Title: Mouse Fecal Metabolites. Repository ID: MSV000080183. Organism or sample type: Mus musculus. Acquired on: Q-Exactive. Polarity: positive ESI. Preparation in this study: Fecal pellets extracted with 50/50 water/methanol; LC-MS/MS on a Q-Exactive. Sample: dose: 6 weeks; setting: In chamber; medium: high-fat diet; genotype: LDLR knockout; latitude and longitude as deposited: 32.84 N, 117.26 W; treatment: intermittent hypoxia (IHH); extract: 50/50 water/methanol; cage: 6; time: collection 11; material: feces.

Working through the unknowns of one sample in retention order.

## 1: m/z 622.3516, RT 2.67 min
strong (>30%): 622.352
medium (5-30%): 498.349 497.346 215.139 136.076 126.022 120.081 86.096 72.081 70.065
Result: Fragments with one fitting formula: 120.081 C8H10N+, 86.096 C5H12N+, 72.081 C4H10N+, 70.065 C4H8N+. Often a marker: 120.081 (phenylalanine immonium), 86.096 (leucine or isoleucine immonium), 70.065 (proline immonium); isomers are possible.

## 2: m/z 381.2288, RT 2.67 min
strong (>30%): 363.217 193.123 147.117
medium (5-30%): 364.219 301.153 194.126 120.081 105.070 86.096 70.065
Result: Neutral losses: H2O to 363.217. Fragments with one fitting formula: 147.117 C11H15+, 120.081 C8H10N+, 105.070 C8H9+, 86.096 C5H12N+, 70.065 C4H8N+. Often a marker: 86.096 (leucine or isoleucine immonium); isomers are possible. Formula candidates: C22H29N4O2+ (81% of fragment height).

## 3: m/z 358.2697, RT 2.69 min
strong (>30%): 199.181 [C11H23N2O+ (loss of C7H13NO3)] 86.096 [C5H12N+]
medium (5-30%): 245.186 [C12H25N2O3+ (loss of C6H11NO)] 227.175 [C12H23N2O2+ (loss of C6H13NO2)] 205.050 200.184 137.060 [C8H9O2+] 87.100
weak (<5%): 341.102 132.102
Result: Likely formula C18H35N3O4 ([M+H]+, ion C18H36N3O4+).
Structure candidates for C18H35N3O4 [M+H]+, most likely first: 0.15 Leu-leu-leu, CC(C)CC(N)C(=O)NC(CC(C)C)C(=O)NC(CC(C)C)C(=O)O | 0.04 Ile-Ile-Ile, CCC(C)C(N)C(=O)NC(C(=O)NC(C(=O)O)C(C)CC)C(C)CC | 0.81 other

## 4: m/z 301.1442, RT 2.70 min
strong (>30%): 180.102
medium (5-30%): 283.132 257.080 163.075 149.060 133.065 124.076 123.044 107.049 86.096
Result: Ion formula probably C18H21O4+. Some main peaks are unassigned, so the spectrum may be mixed.

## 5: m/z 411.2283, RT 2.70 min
strong (>30%): 274.143 [C16H20NO3+ (loss of C8H11NO)] 180.102 [C10H14NO2+] 138.091 [C8H12NO+]
medium (5-30%): 287.105 275.146 181.105 168.102 [C9H14NO2+] 139.095 108.081 [C7H10N+] 107.049 [C7H7O+]
Result: Likely formula C24H30N2O4 ([M+H]+, ion C24H31N2O4+).

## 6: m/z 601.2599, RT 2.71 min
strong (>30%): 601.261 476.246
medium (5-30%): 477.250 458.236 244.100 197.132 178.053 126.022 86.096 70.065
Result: Fragments with one fitting formula: 86.096 C5H12N+, 70.065 C4H8N+. Often a marker: 86.096 (leucine or isoleucine immonium); isomers are possible. Formula candidates: C27H41N2O13+ (97% of fragment height).

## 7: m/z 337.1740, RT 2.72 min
strong (>30%): 182.081 [C9H12NO3+ (loss of C8H13NO2)] 164.070 [C9H10NO2+ (loss of C8H15NO3)]
medium (5-30%): 183.085 165.074 136.076 [C8H10NO+] 124.076 [C7H10NO+] 86.096 [C5H12N+]
weak (<5%): 213.055 133.065 70.065
Result: Likely formula C17H24N2O5 ([M+H]+, ion C17H25N2O5+). A better scan would help confirm this.

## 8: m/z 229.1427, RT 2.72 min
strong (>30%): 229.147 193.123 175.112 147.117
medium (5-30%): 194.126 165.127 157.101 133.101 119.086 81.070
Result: Neutral losses: 2 H2O to 193.123, 3 H2O to 175.112, CH2O2 + H2O to 165.127. Fragments with one fitting formula: 81.070 C6H9+.

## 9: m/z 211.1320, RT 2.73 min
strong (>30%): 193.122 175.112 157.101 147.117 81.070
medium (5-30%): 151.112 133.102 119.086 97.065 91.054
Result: Neutral losses: H2O to 193.122, 2 H2O to 175.112, 3 H2O to 157.101, CH2O2 + H2O to 147.117. Fragments with one fitting formula: 147.117 C11H15+, 133.102 C10H13+, 119.086 C9H11+, 91.054 C7H7+, 81.070 C6H9+. Often a marker: 91.054 (benzyl or tropylium); isomers are possible.

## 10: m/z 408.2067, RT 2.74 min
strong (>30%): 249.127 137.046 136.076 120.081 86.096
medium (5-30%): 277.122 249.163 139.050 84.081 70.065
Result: Fragments with one fitting formula: 120.081 C8H10N+, 86.096 C5H12N+, 84.081 C5H10N+, 70.065 C4H8N+. Often a marker: 120.081 (phenylalanine immonium), 86.096 (leucine or isoleucine immonium), 70.065 (proline immonium); isomers are possible.

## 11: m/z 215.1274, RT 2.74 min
strong (>30%): 201.115 151.112 [C10H15O+ (loss of CH2O2 + H2O)] 133.101 [C10H13+ (loss of CH6O4)] 109.101 [C8H13+ (loss of C3H6O4)]
medium (5-30%): 215.127 [C11H19O4+ precursor] 179.107 [C11H15O2+ (loss of 2 H2O)] 173.096 161.096 [C11H13O+ (loss of 3 H2O)] 107.086 [C8H11+ (loss of C3H8O4)] 91.054 [C7H7+ (loss of C4H12O4)]
Result: The ion is C11H19O4+.

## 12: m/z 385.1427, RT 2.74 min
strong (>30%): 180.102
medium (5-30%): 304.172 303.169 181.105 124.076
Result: Formula candidates: C17H25N2O6S+ (88% of fragment height).

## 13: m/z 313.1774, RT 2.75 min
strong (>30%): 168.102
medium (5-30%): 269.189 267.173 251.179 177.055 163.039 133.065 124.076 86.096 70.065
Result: Neutral losses: CH2O2 to 267.173. Fragments with one fitting formula: 86.096 C5H12N+, 70.065 C4H8N+. Often a marker: 86.096 (leucine or isoleucine immonium), 70.065 (proline immonium); isomers are possible. Formula candidates: C15H25N2O5+ (67% of fragment height).

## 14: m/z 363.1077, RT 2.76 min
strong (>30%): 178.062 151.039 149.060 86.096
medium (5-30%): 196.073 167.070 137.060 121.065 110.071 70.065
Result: Fragments with one fitting formula: 86.096 C5H12N+, 70.065 C4H8N+. Often a marker: 86.096 (leucine or isoleucine immonium); isomers are possible.

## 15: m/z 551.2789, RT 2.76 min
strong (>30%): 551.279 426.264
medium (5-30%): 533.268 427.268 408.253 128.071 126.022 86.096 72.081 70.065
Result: Neutral losses: H2O to 533.268. Fragments with one fitting formula: 86.096 C5H12N+, 72.081 C4H10N+, 70.065 C4H8N+. Often a marker: 86.096 (leucine or isoleucine immonium), 70.065 (proline immonium); isomers are possible. Formula candidates: C28H43N2O7S+ (97% of fragment height).
